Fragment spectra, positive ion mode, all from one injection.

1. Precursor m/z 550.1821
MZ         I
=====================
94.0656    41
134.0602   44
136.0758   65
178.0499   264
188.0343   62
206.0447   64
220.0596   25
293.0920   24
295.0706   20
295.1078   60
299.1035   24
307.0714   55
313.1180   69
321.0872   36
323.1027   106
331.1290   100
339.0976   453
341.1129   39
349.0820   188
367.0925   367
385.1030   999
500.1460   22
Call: Ion C28H28N3O9+, likely [M+H]+ of C28H27N3O9; structure open. (p = 0.79). It comes off at 6.2 min.
Peaks: 94.0656 C6H8N+; 134.0602 C8H8NO+; 136.0758 C8H10NO+; 178.0499 C9H8NO3+; 188.0343 C10H6NO3+; 206.0447 C10H8NO4+; 295.1078 C17H15N2O3+; 307.0714 C17H11N2O4+; 313.1180 C17H17N2O4+; 323.1027 C18H15N2O4+; 331.1290 C17H19N2O5+; 339.0976 C18H15N2O5+; 349.0820 C19H13N2O5+; 367.0925 C19H15N2O6+; 385.1030 C19H17N2O7+

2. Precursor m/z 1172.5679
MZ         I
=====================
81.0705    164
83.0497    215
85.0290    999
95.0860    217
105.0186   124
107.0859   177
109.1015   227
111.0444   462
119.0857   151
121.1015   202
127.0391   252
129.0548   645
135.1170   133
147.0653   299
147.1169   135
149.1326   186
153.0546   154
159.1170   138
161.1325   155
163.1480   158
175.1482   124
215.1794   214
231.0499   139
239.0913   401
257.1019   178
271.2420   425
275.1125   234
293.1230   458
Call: Low-mass fragments fit 163.1480 C12H19+, 161.1325 C12H17+, 159.1170 C12H15+, 153.0546 C8H9O3+, 149.1326 C11H17+, 147.1169 C11H15+, 147.0653 C6H11O4+, 135.1170 C10H15+, 129.0548 C6H9O3+, 127.0391 C6H7O3+, 121.1015 C9H13+, 119.0857 C9H11+, 111.0444 C6H7O2+, 109.1015 C8H13+, 107.0859 C8H11+, 105.0186 C3H5O4+, 95.0860 C7H11+, 85.0290 C4H5O2+, 83.0497 C5H7O+, 81.0705 C6H9+. It comes off at 5.8 min.

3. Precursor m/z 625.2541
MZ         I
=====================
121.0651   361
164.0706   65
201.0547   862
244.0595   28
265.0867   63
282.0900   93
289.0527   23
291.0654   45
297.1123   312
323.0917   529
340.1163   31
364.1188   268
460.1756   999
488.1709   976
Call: Tentatively Cannabisin D, COc1cc(C2c3cc(O)c(OC)cc3C=C(C(=O)NCCc3ccc(O)cc3)C2C(=O)NCCc2ccc(O)cc2)ccc1O or a related isomer (C36H36N2O8, [M+H]+). (p = 0.52). It comes off at 5.8 min.
Peaks: 121.0651 C8H9O+; 164.0706 C9H10NO2+; 201.0547 C12H9O3+; 265.0867 C17H13O3+; 291.0654 C18H11O4+; 297.1123 C18H17O4+; 323.0917 C19H15O5+; 364.1188 C21H18NO5+; 460.1756 C27H26NO6+; 488.1709 C28H26NO7+
Chance of each structure for C36H36N2O8 [M+H]+: 0.32 Cannabisin D, COc1cc(C2c3cc(O)c(OC)cc3C=C(C(=O)NCCc3ccc(O)cc3)C2C(=O)NCCc2ccc(O)cc2)ccc1O; 0.08 COc1cc(C2c3cc(O)c(OC)cc3C(=CC(=O)NCCc3ccc(O)cc3)C2C(=O)NCCc2ccc(O)cc2)ccc1O; 0.06 Grossamide or its isomer, COc1cc(C2Oc3c(OC)cc(C=CC(=O)NCCc4ccc(O)cc4)cc3C2C(=O)NCCc2ccc(O)cc2)ccc1O; 0.03 Heliotropamide, COc1cc(C=C2C(=O)N(CCc3ccc(O)cc3)C(c3ccc(O)c(OC)c3)C2C(=O)NCCc2ccc(O)cc2)ccc1O; 0.03 COc1cc(C=C(C(=O)NCCc2ccc(O)cc2)C(=Cc2ccc(O)c(OC)c2)C(=O)NCCc2ccc(O)cc2)ccc1O; 0.48 something else

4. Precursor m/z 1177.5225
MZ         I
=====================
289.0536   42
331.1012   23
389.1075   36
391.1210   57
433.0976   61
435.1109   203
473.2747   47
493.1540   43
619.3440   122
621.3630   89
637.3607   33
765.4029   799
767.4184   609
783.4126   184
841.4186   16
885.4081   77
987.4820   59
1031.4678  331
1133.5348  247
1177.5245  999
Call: Losses from the precursor: CO2 to 1133.5348, C6H10O4 to 1031.4678. It comes off at 5.8 min.

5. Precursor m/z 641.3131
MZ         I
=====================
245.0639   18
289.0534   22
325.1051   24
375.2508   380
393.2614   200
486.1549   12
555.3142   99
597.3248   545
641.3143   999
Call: Ion C30H50NaO13+, likely [M+Na]+ of C30H50O13; structure open. (p = 0.79). It comes off at 6.0 min.
Peaks: 289.0534 C9H14NaO9+; 375.2508 C21H36NaO4+; 393.2614 C21H38NaO5+; 555.3142 C27H48NaO10+ (loss of C3H2O3); 597.3248 C29H50NaO11+ (loss of CO2); 641.3143 C30H50NaO13+ precursor

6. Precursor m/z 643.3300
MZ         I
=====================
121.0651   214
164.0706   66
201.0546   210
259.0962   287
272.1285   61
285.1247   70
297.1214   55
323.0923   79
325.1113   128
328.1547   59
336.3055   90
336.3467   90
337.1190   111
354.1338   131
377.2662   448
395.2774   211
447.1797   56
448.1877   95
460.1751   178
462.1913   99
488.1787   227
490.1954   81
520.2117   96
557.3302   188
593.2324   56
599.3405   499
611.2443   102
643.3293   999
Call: Best ion formula, uncertain: C32H51O13+. A better scan would help confirm this. It comes off at 5.9 min.

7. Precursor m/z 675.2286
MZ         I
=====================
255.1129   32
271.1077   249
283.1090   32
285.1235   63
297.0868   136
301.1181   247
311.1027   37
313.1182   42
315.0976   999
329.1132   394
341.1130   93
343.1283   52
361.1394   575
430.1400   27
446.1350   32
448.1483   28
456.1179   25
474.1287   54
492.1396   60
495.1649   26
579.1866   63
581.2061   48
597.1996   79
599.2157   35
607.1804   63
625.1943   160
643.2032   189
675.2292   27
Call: Ion C34H35N4O11+, likely [M+H]+ of C34H34N4O11; structure open. (p = 0.81). It comes off at 5.9 min.
Peaks: 271.1077 C15H15N2O3+; 285.1235 C16H17N2O3+; 297.0868 C16H13N2O4+; 301.1181 C16H17N2O4+; 313.1182 C17H17N2O4+; 315.0976 C16H15N2O5+; 329.1132 C17H17N2O5+; 341.1130 C18H17N2O5+; 343.1283 C18H19N2O5+; 361.1394 C18H21N2O6+; 474.1287 C25H20N3O7+; 492.1396 C25H22N3O8+; 597.1996 C32H29N4O8+ (loss of C2H6O3); 625.1943 C33H29N4O9+ (loss of CH6O2); 643.2032 C33H31N4O10+ (loss of CH4O); 675.2292 C34H35N4O11+ precursor

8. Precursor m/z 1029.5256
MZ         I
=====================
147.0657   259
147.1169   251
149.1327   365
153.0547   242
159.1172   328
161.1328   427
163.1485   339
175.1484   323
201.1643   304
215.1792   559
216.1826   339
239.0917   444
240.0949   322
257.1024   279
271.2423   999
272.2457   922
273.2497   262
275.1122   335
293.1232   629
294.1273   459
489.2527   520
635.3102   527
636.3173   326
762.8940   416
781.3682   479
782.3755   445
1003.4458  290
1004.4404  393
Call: Likely Pisumsaponin I, CC1OC(OC2C(OC3C(OC4CCC5(C)C(CCC6(C)C5CC=C5C7CC(C)(C)CC(OC(=O)CC(=O)O)C7(C)CCC56C)C4(C)CO)OC(C(=O)O)C(O)C3O)OC(CO)C(O)C2O)C(O)C(O)C1O or a close isomer (C51H80O21, [M+H]+). A better scan would help confirm this. (p = 0.71). It comes off at 5.9 min.
Peaks: 147.0657 C6H11O4+; 147.1169 C11H15+; 149.1327 C11H17+; 153.0547 C8H9O3+; 159.1172 C12H15+; 161.1328 C12H17+; 163.1485 C12H19+; 175.1484 C13H19+; 201.1643 C15H21+; 215.1792 C16H23+; 239.0917 C12H15O5+; 257.1024 C12H17O6+; 271.2423 C20H31+; 275.1122 C12H19O7+; 293.1232 C12H21O8+; 781.3682 C32H61O21+

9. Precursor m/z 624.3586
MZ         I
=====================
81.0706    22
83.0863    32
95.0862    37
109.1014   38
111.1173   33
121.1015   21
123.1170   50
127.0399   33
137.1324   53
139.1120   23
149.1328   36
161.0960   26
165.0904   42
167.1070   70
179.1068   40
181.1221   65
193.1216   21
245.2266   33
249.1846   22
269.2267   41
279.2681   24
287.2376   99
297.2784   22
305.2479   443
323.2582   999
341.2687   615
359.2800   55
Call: Tentative formulas, best first: C29H54NO13+ 0.85. Top candidate: [M+NH4]+ of C29H50O13. Under C29H54NO13+: assigned ions: 359.2800 C20H39O5+, 341.2687 C20H37O4+, 323.2582 C20H35O3+, 305.2479 C20H33O2+, 287.2376 C20H31O+, 269.2267 C20H29+, 181.1221 C11H17O2+, 167.1070 C10H15O2+, 165.0904 C10H13O2+, 137.1324 C10H17+, 123.1170 C9H15+. It comes off at 6.2 min.

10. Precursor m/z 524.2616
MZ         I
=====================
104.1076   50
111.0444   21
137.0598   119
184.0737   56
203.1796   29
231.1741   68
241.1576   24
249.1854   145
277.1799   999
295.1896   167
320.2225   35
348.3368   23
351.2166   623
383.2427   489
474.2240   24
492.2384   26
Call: Tentative formulas, best first: C28H39NNaO7+ 0.64. Top candidate: [M+Na]+ of C28H39NO7. Under C28H39NNaO7+: main product ions: 383.2427 C21H35O6+, 351.2166 C20H31O5+, 295.1896 C17H27O4+, 277.1799 C17H25O3+, 249.1854 C16H25O2+, 231.1741 C16H23O+, 184.0737 C10H11NNaO+, 137.0598 C8H9O2+, 104.1076 C5H14NO+. It comes off at 6.2 min.

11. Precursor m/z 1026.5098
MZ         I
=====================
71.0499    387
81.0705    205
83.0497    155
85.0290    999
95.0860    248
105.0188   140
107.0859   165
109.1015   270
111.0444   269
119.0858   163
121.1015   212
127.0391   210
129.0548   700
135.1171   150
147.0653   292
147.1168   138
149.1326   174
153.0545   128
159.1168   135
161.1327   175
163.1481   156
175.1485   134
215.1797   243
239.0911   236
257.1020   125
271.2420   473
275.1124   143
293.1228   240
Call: Tentatively C=CC(C)(CCC=C(C)CCC=C(C)CCC=C(C)COC1OC(COC(=O)CC(=O)O)C(OC2OC(C)C(O)C(O)C2O)C(O)C1O)OC1OC(CO)C(OC2OC(C)C(O)C(O)C2O)C(O)C1O or a related isomer (C47H76O23, [M+NH4]+). (p = 0.52). It comes off at 5.9 min.
Peaks: 71.0499 C4H7O+; 81.0705 C6H9+; 83.0497 C5H7O+; 85.0290 C4H5O2+; 95.0860 C7H11+; 105.0188 C3H5O4+; 107.0859 C8H11+; 109.1015 C8H13+; 111.0444 C6H7O2+; 119.0858 C9H11+; 121.1015 C9H13+; 127.0391 C6H7O3+; 129.0548 C6H9O3+; 135.1171 C10H15+; 147.0653 C6H11O4+; 147.1168 C11H15+; 149.1326 C11H17+; 153.0545 C8H9O3+; 159.1168 C12H15+; 161.1327 C12H17+; 163.1481 C12H19+; 175.1485 C13H19+; 215.1797 C16H23+; 239.0911 C12H15O5+; 257.1020 C12H17O6+; 271.2420 C20H31+; 275.1124 C12H19O7+; 293.1228 C12H21O8+
Chance of each structure for C47H76O23 [M+NH4]+: 0.40 C=CC(C)(CCC=C(C)CCC=C(C)CCC=C(C)COC1OC(COC(=O)CC(=O)O)C(OC2OC(C)C(O)C(O)C2O)C(O)C1O)OC1OC(CO)C(OC2OC(C)C(O)C(O)C2O)C(O)C1O; 0.14 Nicotianoside IV, C=CC(C)(CCC=C(C)CCC=C(C)CCC=C(C)COC1OC(CO)C(OC2OC(C)C(O)C(O)C2O)C(O)C1O)OC1OC(COC(=O)CC(=O)O)C(OC2OC(C)C(O)C(O)C2O)C(O)C1O; 0.46 something else

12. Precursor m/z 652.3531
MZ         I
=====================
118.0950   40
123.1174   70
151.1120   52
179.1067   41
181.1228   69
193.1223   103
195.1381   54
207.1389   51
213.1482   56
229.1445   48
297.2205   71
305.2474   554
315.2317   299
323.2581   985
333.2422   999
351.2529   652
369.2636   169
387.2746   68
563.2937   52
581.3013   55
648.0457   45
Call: Tentative formulas, best first: C30H54NO14+ 0.73. Top candidate: [M+NH4]+ of C30H50O14. Under C30H54NO14+: fragments: 387.2746 C21H39O6+, 369.2636 C21H37O5+, 351.2529 C21H35O4+, 333.2422 C21H33O3+, 323.2581 C20H35O3+, 315.2317 C21H31O2+, 305.2474 C20H33O2+, 297.2205 C21H29O+, 229.1445 C12H21O4+, 213.1482 C12H21O3+, 207.1389 C13H19O2+, 195.1381 C12H19O2+, 193.1223 C12H17O2+, 181.1228 C11H17O2+, 179.1067 C11H15O2+, 151.1120 C10H15O+, 123.1174 C9H15+. It comes off at 6.1 min.

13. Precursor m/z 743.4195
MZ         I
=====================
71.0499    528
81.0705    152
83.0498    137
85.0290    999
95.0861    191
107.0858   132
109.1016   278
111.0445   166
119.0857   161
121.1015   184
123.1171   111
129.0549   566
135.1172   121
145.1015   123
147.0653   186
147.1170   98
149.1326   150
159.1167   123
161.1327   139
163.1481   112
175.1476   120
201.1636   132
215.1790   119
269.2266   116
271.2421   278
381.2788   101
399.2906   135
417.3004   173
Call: Ion C38H63O14+, likely [M+H]+ of C38H62O14; structure open. (p = 0.81). It comes off at 5.9 min.
Peaks: 71.0499 C4H7O+; 81.0705 C6H9+; 83.0498 C5H7O+; 85.0290 C4H5O2+; 95.0861 C7H11+; 107.0858 C8H11+; 109.1016 C8H13+; 111.0445 C6H7O2+; 119.0857 C9H11+; 121.1015 C9H13+; 123.1171 C9H15+; 129.0549 C6H9O3+; 135.1172 C10H15+; 145.1015 C11H13+; 147.0653 C6H11O4+; 147.1170 C11H15+; 149.1326 C11H17+; 159.1167 C12H15+; 161.1327 C12H17+; 163.1481 C12H19+; 175.1476 C13H19+; 201.1636 C15H21+; 215.1790 C16H23+; 269.2266 C20H29+; 271.2421 C20H31+; 381.2788 C26H37O2+; 399.2906 C26H39O3+; 417.3004 C26H41O4+

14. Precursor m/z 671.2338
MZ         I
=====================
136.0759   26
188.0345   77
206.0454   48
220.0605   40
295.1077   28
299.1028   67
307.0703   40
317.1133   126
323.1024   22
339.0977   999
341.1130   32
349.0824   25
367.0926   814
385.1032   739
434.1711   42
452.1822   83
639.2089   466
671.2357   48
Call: Best ion formula, uncertain: C35H35N4O10+. (p = 0.70). It comes off at 6.1 min.
Peaks: 188.0345 C10H6NO3+; 206.0454 C10H8NO4+; 299.1028 C16H15N2O4+; 317.1133 C16H17N2O5+; 339.0977 C18H15N2O5+; 367.0926 C19H15N2O6+; 385.1032 C19H17N2O7+; 434.1711 C24H24N3O5+; 452.1822 C24H26N3O6+; 639.2089 C34H31N4O9+ (loss of CH4O); 671.2357 C35H35N4O10+ precursor

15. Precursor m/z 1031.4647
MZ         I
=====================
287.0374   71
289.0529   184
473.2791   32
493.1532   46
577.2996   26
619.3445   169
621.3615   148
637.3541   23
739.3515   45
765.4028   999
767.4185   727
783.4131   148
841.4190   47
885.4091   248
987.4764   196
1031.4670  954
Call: Likely Nicotianoside IV, C=CC(C)(CCC=C(C)CCC=C(C)CCC=C(C)COC1OC(CO)C(OC2OC(C)C(O)C(O)C2O)C(O)C1O)OC1OC(COC(=O)CC(=O)O)C(OC2OC(C)C(O)C(O)C2O)C(O)C1O or a close isomer (C47H76O23, [M+Na]+). (p = 0.80). It comes off at 5.9 min.
Peaks: 287.0374 C9H12NaO9+; 289.0529 C9H14NaO9+; 493.1532 C18H30NaO14+; 619.3445 C32H52NaO10+; 621.3615 C32H54NaO10+; 765.4028 C38H62NaO14+; 767.4185 C38H64NaO14+; 783.4131 C38H64NaO15+; 841.4190 C40H66NaO17+; 885.4091 C41H66NaO19+; 987.4764 C46H76NaO21+ (loss of CO2); 1031.4670 C47H76NaO23+ precursor
Chance of each structure for C47H76O23 [M+Na]+: 0.30 C=CC(C)(CCC=C(C)CCC=C(C)CCC=C(C)COC1OC(COC(=O)CC(=O)O)C(OC2OC(C)C(O)C(O)C2O)C(O)C1O)OC1OC(CO)C(OC2OC(C)C(O)C(O)C2O)C(O)C1O; 0.21 Nicotianoside IV, C=CC(C)(CCC=C(C)CCC=C(C)CCC=C(C)COC1OC(CO)C(OC2OC(C)C(O)C(O)C2O)C(O)C1O)OC1OC(COC(=O)CC(=O)O)C(OC2OC(C)C(O)C(O)C2O)C(O)C1O; 0.49 something else

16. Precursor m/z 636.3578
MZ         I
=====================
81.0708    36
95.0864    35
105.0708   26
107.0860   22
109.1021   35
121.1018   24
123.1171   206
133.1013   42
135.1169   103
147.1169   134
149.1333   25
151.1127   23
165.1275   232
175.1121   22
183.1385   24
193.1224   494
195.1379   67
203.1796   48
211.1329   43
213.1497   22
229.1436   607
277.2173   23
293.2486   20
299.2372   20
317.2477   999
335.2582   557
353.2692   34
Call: Best ion formula, uncertain: C30H54NO13+. A better scan would help confirm this. (p = 0.69). It comes off at 6.0 min.
Peaks: 123.1171 C9H15+; 133.1013 C10H13+; 135.1169 C10H15+; 147.1169 C11H15+; 165.1275 C11H17O+; 193.1224 C12H17O2+; 195.1379 C12H19O2+; 203.1796 C15H23+; 211.1329 C12H19O3+; 229.1436 C12H21O4+; 317.2477 C21H33O2+; 335.2582 C21H35O3+

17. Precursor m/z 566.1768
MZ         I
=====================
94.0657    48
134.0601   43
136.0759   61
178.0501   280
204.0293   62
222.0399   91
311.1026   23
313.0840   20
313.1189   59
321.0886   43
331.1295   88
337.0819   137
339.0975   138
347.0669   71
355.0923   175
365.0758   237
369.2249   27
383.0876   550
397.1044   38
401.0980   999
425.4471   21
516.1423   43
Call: Tentative formulas, best first: C28H28N3O10+ 0.25. Low-mass fragments fit 136.0759 C8H10NO+. It comes off at 6.0 min.

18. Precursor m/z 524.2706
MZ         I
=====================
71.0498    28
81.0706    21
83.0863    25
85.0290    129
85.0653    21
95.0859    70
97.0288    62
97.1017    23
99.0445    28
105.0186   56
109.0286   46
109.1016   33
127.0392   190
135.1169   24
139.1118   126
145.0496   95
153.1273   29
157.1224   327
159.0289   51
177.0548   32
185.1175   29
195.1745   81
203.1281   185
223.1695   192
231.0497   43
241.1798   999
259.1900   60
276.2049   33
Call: Ion C23H42NO12+, likely [M+NH4]+ of C23H38O12; structure open. (p = 0.81). It comes off at 5.9 min.
Peaks: 85.0290 C4H5O2+; 95.0859 C7H11+; 97.0288 C5H5O2+; 105.0186 C3H5O4+; 109.0286 C6H5O2+; 127.0392 C6H7O3+; 139.1118 C9H15O+; 145.0496 C6H9O4+; 157.1224 C9H17O2+; 159.0289 C6H7O5+; 195.1745 C13H23O+; 203.1281 C10H19O4+; 223.1695 C14H23O2+; 231.0497 C9H11O7+; 241.1798 C14H25O3+; 259.1900 C14H27O4+

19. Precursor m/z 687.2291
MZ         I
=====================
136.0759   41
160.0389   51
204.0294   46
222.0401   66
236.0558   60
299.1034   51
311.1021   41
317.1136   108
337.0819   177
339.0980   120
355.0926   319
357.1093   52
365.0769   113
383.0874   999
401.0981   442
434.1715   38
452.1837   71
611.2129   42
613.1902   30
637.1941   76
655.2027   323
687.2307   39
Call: Ion C35H35N4O11+, likely [M+H]+ of C35H34N4O11; structure open. (p = 0.74). It comes off at 5.9 min.
Peaks: 136.0759 C8H10NO+; 160.0389 C9H6NO2+; 204.0294 C10H6NO4+; 222.0401 C10H8NO5+; 236.0558 C11H10NO5+; 299.1034 C16H15N2O4+; 311.1021 C17H15N2O4+; 317.1136 C16H17N2O5+; 337.0819 C18H13N2O5+; 339.0980 C18H15N2O5+; 355.0926 C18H15N2O6+; 357.1093 C18H17N2O6+; 365.0769 C19H13N2O6+; 383.0874 C19H15N2O7+; 401.0981 C19H17N2O8+; 611.2129 C33H31N4O8+ (loss of C2H4O3); 637.1941 C34H29N4O9+ (loss of CH6O2); 655.2027 C34H31N4O10+ (loss of CH4O); 687.2307 C35H35N4O11+ precursor

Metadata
Source given for the study: Viridiplantae
Acquired on: Orbitrap Fusion
Sample: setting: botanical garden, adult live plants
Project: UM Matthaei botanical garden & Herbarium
